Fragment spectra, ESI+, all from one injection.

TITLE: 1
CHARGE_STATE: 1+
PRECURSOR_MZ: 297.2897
56.0501 / 0.17 "C3H6N+"
57.0705 / 0.03 "C4H9+"
58.0658 / 0.03 "C3H8N+"
69.0705 / 0.01 "C5H9+"
71.0860 / 0.01 "C5H11+"
72.0449 / 0.03 "C3H6NO+"
83.0858 / 0.01
85.1017 / 0.01
101.0712 / 0.14 "C4H9N2O+"
242.2476 / 0.02 "C15H32NO+"
297.2895 / 1.00 "precursor"
Annotation: C18H37N2O+; most likely C18H36N2O as [M+H]+. No structure assigned. Confidence 0.71. RT 359 s.

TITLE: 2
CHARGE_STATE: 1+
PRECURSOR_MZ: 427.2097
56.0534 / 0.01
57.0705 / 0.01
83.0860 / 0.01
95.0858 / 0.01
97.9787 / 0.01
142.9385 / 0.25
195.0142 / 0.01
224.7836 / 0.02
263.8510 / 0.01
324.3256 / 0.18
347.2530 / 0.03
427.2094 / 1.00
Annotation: Neutral losses: SO3 to 347.2530. By mass alone: 95.0858 C7H11+, 57.0705 C4H9+. RT 355 s.

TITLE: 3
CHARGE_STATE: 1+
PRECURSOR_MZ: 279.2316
55.0547 / 0.05 "C4H7+"
57.0706 / 0.09 "C4H9+"
67.0548 / 0.60 "C5H7+"
69.0705 / 0.10 "C5H9+"
79.0546 / 0.06 "C6H7+"
81.0703 / 0.79 "C6H9+"
83.0858 / 0.04 "C6H11+"
93.0698 / 0.06 "C7H9+"
95.0859 / 0.64 "C7H11+"
97.0652 / 0.03
97.1013 / 0.04 "C7H13+"
107.0854 / 0.06 "C8H11+"
109.1015 / 0.26 "C8H13+"
121.1010 / 0.07 "C9H13+"
123.0805 / 0.03
123.1172 / 0.10 "C9H15+"
131.0853 / 0.03
133.1010 / 0.03
135.1169 / 0.07 "C10H15+"
137.1325 / 0.09 "C10H17+"
147.0917 / 0.21
149.0232 / 1.00
149.1319 / 0.04 "C11H17+"
159.1168 / 0.04
173.1313 / 0.05
209.1514 / 0.03
224.7819 / 0.03
279.2317 / 0.07 "precursor"
Annotation: Ion formula C18H31O2+; adduct and structure open. Likely class: Fatty Acyls. May be an in-source fragment. Confidence 1.00. RT 349 s.

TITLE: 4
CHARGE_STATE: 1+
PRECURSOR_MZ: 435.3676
57.0705 / 0.36 "C4H9+"
69.0704 / 0.04
71.0861 / 0.34 "C5H11+"
73.0654 / 0.05 "C4H9O+"
83.0859 / 0.03
85.1016 / 0.20 "C6H13+"
87.0444 / 0.02
89.0601 / 1.00
97.1013 / 0.03
107.0704 / 0.03
133.0859 / 0.30
177.1118 / 0.04
Annotation: Tentatively CCCCCCCCCCCCCCOCCOCCOCCOCCOCCO or a related isomer (C24H50O6, [M+H]+). Likely class: Organooxygen compounds. Confidence 0.54. RT 359 s.
Candidates for C24H50O6 [M+H]+, with the chance of each: CCCCCCCCCCCCCCOCCOCCOCCOCCOCCO (0.54) | not listed (0.46)

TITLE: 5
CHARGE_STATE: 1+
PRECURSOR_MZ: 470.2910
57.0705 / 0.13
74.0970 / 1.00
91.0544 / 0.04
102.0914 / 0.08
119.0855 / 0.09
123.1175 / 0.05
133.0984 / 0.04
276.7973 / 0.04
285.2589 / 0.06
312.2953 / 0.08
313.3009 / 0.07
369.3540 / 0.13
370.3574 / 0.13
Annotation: By mass alone: 123.1175 C9H15+, 119.0855 C9H11+, 102.0914 C5H12NO+, 74.0970 C4H12N+, 57.0705 C4H9+. Formula candidates: C28H40NO5+ (score 0.10, explains 61%). RT 336 s.

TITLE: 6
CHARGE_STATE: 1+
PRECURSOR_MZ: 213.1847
55.0549 / 0.59 "C4H7+"
57.0705 / 0.57 "C4H9+"
58.0656 / 0.11
67.0546 / 0.11 "C5H7+"
69.0705 / 1.00 "C5H9+"
71.0860 / 0.32 "C5H11+"
72.0811 / 0.10
79.0545 / 0.08 "C6H7+"
81.0704 / 0.42 "C6H9+"
83.0860 / 0.72 "C6H11+"
85.0650 / 0.11 "C5H9O+"
85.1013 / 0.16 "C6H13+"
88.0758 / 0.17
93.0704 / 0.22 "C7H9+"
95.0859 / 0.57 "C7H11+"
97.0652 / 0.33 "C6H9O+"
97.1014 / 0.61 "C7H13+"
107.0856 / 0.37 "C8H11+"
109.1010 / 0.16 "C8H13+"
111.0807 / 0.20 "C7H11O+"
111.1168 / 0.18 "C8H15+"
121.1013 / 0.44
125.0964 / 0.20 "C8H13O+"
135.1168 / 0.27 "C10H15+"
139.1114 / 0.18 "C9H15O+"
149.1320 / 0.07 "C11H17+"
177.1635 / 0.52 "C13H21+"
195.1735 / 0.14
Annotation: C13H25O2+; most likely C13H24O2 as [M+H]+. No structure assigned. Confidence 0.72. RT 329 s.

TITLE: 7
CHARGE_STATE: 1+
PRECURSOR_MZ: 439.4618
57.0705 / 0.10 "C4H9+"
58.0657 / 0.04 "C3H8N+"
71.0863 / 0.08 "C5H11+"
81.0704 / 0.03
85.1017 / 0.06 "C6H13+"
89.0600 / 0.05
95.0859 / 0.06 "C7H11+"
109.1014 / 0.03
133.0860 / 0.04
169.1589 / 0.04 "C11H21O+"
197.1901 / 0.03
220.0136 / 0.04
226.2164 / 0.57 "C14H28NO+"
226.2534 / 0.04 "C15H32N+"
240.2332 / 0.02
254.2475 / 1.00 "C16H32NO+"
422.4316 / 0.05
439.4624 / 0.48 "precursor"
Annotation: Tentative composition C28H59N2O+. Confidence 0.81. RT 341 s.

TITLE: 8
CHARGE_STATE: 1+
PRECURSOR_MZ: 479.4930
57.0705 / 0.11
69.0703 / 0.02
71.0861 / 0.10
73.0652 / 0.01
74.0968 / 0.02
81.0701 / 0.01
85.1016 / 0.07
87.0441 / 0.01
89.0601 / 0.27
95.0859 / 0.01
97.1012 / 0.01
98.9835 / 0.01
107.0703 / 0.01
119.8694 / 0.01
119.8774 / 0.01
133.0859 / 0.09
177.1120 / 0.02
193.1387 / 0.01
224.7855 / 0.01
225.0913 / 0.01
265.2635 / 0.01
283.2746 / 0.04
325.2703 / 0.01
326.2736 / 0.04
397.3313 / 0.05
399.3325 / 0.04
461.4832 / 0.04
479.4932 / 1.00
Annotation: Neutral losses: H2O to 461.4832. By mass alone: 133.0859 C6H13O3+, 89.0601 C4H9O2+, 85.1016 C6H13+, 74.0968 C4H12N+, 71.0861 C5H11+, 69.0703 C5H9+. Possible markers: 133.0859 (polyethylene glycol unit), 89.0601 (polyethylene glycol unit). RT 352 s.

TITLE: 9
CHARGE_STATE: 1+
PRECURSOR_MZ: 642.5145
57.0341 / 0.21 "C3H5O+"
57.0705 / 0.51 "C4H9+"
59.0497 / 0.04 "C3H7O+"
69.0704 / 0.04 "C5H9+"
71.0861 / 0.80 "C5H11+"
73.0653 / 0.07 "C4H9O+"
75.0446 / 0.10 "C3H7O2+"
87.0444 / 0.10 "C4H7O2+"
89.0601 / 1.00 "C4H9O2+"
95.0859 / 0.02
101.0600 / 0.12 "C5H9O2+"
103.0756 / 0.02
107.0705 / 0.03
113.1325 / 0.08 "C8H17+"
117.0912 / 0.03
119.0704 / 0.08 "C5H11O3+"
133.0859 / 0.44 "C6H13O3+"
145.0857 / 0.03
177.1119 / 0.10 "C8H17O4+"
Annotation: Tentatively CCCCCCCCCCCCCCCOCCOCCOCCOCCOCCOCCOCCOCCOCCO or a related isomer (C33H68O10, [M+NH4]+). Confidence 0.52. RT 358 s.

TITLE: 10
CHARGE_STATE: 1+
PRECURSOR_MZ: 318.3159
91.0546 / 1.00 "C7H7+"
226.2526 / 0.13 "C15H32N+"
318.3149 / 0.60 "precursor"
Annotation: [M]+ of C22H40N; probably Benzalkonium, CCCCCCCCCCCCC[N+](C)(C)Cc1ccccc1 or a near isomer. Likely class: Benzene and substituted derivatives. Confidence 0.79. RT 326 s.
Candidates for C22H40N [M]+, with the chance of each: Benzalkonium, CCCCCCCCCCCCC[N+](C)(C)Cc1ccccc1 (0.79) | not listed (0.21)

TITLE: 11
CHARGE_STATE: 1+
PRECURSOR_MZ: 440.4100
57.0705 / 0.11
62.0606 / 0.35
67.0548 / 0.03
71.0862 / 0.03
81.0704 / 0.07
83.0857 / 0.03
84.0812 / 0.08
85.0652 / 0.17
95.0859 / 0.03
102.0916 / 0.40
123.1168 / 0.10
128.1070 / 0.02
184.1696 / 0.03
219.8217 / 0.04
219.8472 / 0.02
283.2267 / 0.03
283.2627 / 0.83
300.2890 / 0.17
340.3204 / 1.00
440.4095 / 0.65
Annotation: C27H54NO3+; most likely C27H53NO3 as [M+H]+. No structure assigned. RT 328 s.

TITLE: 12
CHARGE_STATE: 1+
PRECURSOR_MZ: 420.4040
57.0705 / 0.33 "C4H9+"
58.0738 / 0.05
69.0703 / 0.02
71.0861 / 0.29 "C5H11+"
72.0893 / 0.07
73.0652 / 0.04
74.0967 / 0.03
85.1017 / 0.16 "C6H13+"
86.1047 / 0.04
89.0601 / 1.00
90.0634 / 0.16
97.1014 / 0.02
99.1170 / 0.02
107.0704 / 0.04 "C4H11O3+"
113.1327 / 0.02
133.0859 / 0.28
134.0893 / 0.08
151.0959 / 0.04
177.1115 / 0.04
195.1223 / 0.11
377.3242 / 0.03
Annotation: Tentatively 2-[2-(2-octadecoxyethoxy)ethoxy]ethanol, CCCCCCCCCCCCCCCCCCOCCOCCOCCO or a related isomer (C24H50O4, [M+NH4]+). Confidence 0.52. RT 353 s.
Candidates for C24H50O4 [M+NH4]+, with the chance of each: 2-[2-(2-octadecoxyethoxy)ethoxy]ethanol, CCCCCCCCCCCCCCCCCCOCCOCCOCCO (0.34) | CC(C)CCCCCCCCCCCCCCCOCCOCCOCCO (in silico) (0.04) | not listed (0.62)

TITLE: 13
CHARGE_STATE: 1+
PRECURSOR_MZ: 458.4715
50.9396 / 0.03
50.9427 / 0.02
58.0658 / 0.25 "C3H8N+"
91.0546 / 0.38 "C7H7+"
198.2207 / 0.02
212.2371 / 0.51 "C14H30N+"
366.4089 / 0.56
458.4714 / 1.00 "precursor"
Annotation: Ion formula C32H60N+; adduct and structure open. Likely class: Benzene and substituted derivatives. Confidence 0.99. RT 346 s.

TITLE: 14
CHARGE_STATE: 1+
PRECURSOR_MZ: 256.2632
55.0549 / 0.01 "C4H7+"
57.0705 / 0.10 "C4H9+"
60.0450 / 0.05 "C2H6NO+"
64.0638 / 0.01
69.0705 / 0.02 "C5H9+"
71.0496 / 0.01 "C4H7O+"
71.0861 / 0.04 "C5H11+"
74.0606 / 0.04 "C3H8NO+"
81.0704 / 0.01
83.0860 / 0.01 "C6H11+"
85.1016 / 0.02 "C6H13+"
86.0605 / 0.01
88.0761 / 0.16 "C4H10NO+"
95.0859 / 0.01
97.1015 / 0.01 "C7H13+"
100.0760 / 0.01 "C5H10NO+"
102.0916 / 0.09 "C5H12NO+"
116.1071 / 0.03 "C6H14NO+"
130.1226 / 0.01 "C7H16NO+"
144.1383 / 0.01 "C8H18NO+"
158.1540 / 0.01
256.2630 / 1.00 "precursor"
Annotation: [M+H]+ of C16H33NO; probably Palmitamide, CCCCCCCCCCCCCCCC(N)=O or a near isomer. Likely class: Fatty Acyls. Confidence 0.88. RT 353 s.
Candidates for C16H33NO [M+H]+, with the chance of each: Palmitamide, CCCCCCCCCCCCCCCC(N)=O (0.88) | not listed (0.12)

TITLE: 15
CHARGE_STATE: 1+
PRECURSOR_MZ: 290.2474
57.0705 / 0.13 "C4H9+"
58.0738 / 0.01
71.0860 / 0.08 "C5H11+"
72.0892 / 0.01
79.0547 / 0.13 "C6H7+"
85.1014 / 0.03 "C6H13+"
89.0599 / 0.02
91.0543 / 0.01
95.0494 / 0.01
105.0337 / 0.34 "C7H5O+"
107.0701 / 0.01
122.0600 / 0.26 "C7H8NO+"
290.2473 / 1.00 "precursor"
Annotation: [M+H]+ of C19H31NO; probably N-dodecylbenzamide, CCCCCCCCCCCCNC(=O)c1ccccc1 or a near isomer. Likely class: Benzene and substituted derivatives. Confidence 0.71. RT 356 s.
Candidates for C19H31NO [M+H]+, with the chance of each: N-dodecylbenzamide, CCCCCCCCCCCCNC(=O)c1ccccc1 (0.71) | not listed (0.29)

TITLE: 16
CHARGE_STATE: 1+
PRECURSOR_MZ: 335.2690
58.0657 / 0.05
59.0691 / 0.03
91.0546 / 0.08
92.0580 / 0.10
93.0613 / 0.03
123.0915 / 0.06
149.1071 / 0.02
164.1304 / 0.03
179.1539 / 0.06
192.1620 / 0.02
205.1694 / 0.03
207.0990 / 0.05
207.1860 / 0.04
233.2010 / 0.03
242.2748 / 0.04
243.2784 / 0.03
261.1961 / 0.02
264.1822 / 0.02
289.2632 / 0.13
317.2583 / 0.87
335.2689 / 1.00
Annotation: Ion formula C20H35N2O2+; adduct and structure open. RT 333 s.

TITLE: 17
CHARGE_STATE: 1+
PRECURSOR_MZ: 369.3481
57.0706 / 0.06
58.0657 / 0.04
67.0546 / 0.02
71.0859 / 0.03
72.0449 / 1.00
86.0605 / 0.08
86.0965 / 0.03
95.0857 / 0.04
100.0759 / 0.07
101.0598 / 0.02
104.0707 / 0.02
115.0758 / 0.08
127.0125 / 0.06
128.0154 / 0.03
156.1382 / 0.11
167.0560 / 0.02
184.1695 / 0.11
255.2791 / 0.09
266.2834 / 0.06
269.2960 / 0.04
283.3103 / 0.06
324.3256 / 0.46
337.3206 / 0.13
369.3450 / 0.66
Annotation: By mass alone: 115.0758 C6H11O2+, 100.0759 C5H10NO+, 86.0605 C4H8NO+, 72.0449 C3H6NO+. RT 328 s.

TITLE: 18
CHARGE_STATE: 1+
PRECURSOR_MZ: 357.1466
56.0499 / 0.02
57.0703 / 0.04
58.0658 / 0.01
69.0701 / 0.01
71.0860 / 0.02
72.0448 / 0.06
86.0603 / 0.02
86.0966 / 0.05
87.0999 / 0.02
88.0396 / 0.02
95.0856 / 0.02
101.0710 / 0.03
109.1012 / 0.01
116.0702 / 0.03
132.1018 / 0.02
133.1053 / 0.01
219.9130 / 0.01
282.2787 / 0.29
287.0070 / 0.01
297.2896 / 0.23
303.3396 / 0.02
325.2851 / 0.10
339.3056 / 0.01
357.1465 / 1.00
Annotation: By mass alone: 132.1018 C6H14NO2+, 101.0710 C4H9N2O+, 95.0856 C7H11+, 88.0396 C3H6NO2+, 86.0966 C5H12N+, 86.0603 C4H8NO+, 72.0448 C3H6NO+, 71.0860 C5H11+, 57.0703 C4H9+, 56.0499 C3H6N+. Possible markers: 86.0966 (leucine or isoleucine immonium). RT 355 s.

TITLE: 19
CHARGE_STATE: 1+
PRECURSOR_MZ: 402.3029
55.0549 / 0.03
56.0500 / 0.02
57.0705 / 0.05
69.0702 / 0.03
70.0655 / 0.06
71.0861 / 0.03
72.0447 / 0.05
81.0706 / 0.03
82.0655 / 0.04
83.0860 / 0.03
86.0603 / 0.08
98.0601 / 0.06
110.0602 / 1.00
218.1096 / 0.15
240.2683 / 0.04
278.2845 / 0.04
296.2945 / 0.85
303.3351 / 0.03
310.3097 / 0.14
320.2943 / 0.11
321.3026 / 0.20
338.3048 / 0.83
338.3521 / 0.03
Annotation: By mass alone: 110.0602 C6H8NO+, 98.0601 C5H8NO+, 86.0603 C4H8NO+, 72.0447 C3H6NO+, 70.0655 C4H8N+. RT 350 s.

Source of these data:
Organism: Streptomyces sp.
Acquired on: Q Exactive HF
Data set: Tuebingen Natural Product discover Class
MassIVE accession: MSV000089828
